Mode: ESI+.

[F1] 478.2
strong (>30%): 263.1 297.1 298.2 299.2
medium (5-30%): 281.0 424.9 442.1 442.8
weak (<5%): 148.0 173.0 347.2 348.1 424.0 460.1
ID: Best ion formula, uncertain: C21H36NO11+. This spectrum alone may not be enough to confirm it. Estimated probability 0.60. RT = 36.6 min CE 35.

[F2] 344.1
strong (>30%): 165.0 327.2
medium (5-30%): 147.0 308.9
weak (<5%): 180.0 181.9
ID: Ion formula C15H22NO8+; adduct and structure open. This scan alone may not settle the call. The spectrum may be mixed. RT = 36.6 min CE 35.

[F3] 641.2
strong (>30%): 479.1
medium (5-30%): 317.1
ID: [M+H]+ of C28H32O17: Isorhamnetin-3,7-di-O-glucoside, COc1cc(-c2oc3cc(OC4OC(CO)C(O)C(O)C4O)cc(O)c3c(=O)c2OC2OC(CO)C(O)C(O)C2O)ccc1O, or an isomer much like it. Class: Flavonoids. This scan alone may not settle the call. Estimated probability 0.93. RT = 36.7 min CE 35.

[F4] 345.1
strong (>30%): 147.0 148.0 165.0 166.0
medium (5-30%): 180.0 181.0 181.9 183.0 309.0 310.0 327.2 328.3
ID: Ion formula C15H22NO8+; adduct and structure open. What was isolated is the M+1 isotope of that ion. RT = 36.7 min CE 35.

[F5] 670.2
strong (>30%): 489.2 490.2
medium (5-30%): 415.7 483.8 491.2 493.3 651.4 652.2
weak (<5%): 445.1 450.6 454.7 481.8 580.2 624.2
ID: Ion C30H40NO16+, likely [2M+NH4]+ of C15H18O8; structure open. Class: Organooxygen compounds. Another ion of the same compound would help confirm this. Estimated probability 0.93. RT = 36.8 min CE 35.

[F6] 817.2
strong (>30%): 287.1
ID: Best ion formula, uncertain: C38H41O20+. This scan alone may not settle the call. Estimated probability 0.70. RT = 36.9 min CE 35.
Chance of each structure: COc1cc(C=CC(=O)OCC2OC(OCC3OC(Oc4cc5c(O)cc(O)cc5[o+]c4-c4ccc(O)c(O)c4)C(O)C(O)C3O)C(O)C(O)C2O)cc(OC)c1O as [M]+ 0.17 | COc1cc(C=CC(=O)OCC2OC(Oc3ccc(-c4oc5cc(O)cc(O)c5c(=O)c4OC4OC(CO)C(O)C(O)C4O)cc3)C(O)C(O)C2O)cc(OC)c1O as [M+H]+ 0.05 | COc1cc(C=CC(=O)OCC2OC(OC3C(Oc4c(-c5ccc(O)cc5)oc5cc(O)cc(O)c5c4=O)OC(CO)C(O)C3O)C(O)C(O)C2O)cc(OC)c1O as [M+H]+ 0.03 | none of these 0.75

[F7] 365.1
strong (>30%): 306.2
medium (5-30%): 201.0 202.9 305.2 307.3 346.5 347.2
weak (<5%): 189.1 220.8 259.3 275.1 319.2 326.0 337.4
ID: Ion formula C15H18KO8+; adduct and structure open. Another ion of the same compound would help confirm this. RT = 37.0 min CE 35.

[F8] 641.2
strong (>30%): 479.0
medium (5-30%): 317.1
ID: Ion formula C28H33O17+; adduct and structure open. This scan alone may not settle the call. RT = 37.2 min CE 35.

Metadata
Listed for the study as a whole: Petroselinum crispum, blank sample
Mass spectrometer: LTQ-FT (Thermo Fisher Scientific)
Sample: cultivar: Paramount; organism: Petroselinum crispum; tissue: shoot; treatment: greenhouse grown, 15N labeled
Dataset: LC-MS analysis of parsley
Repository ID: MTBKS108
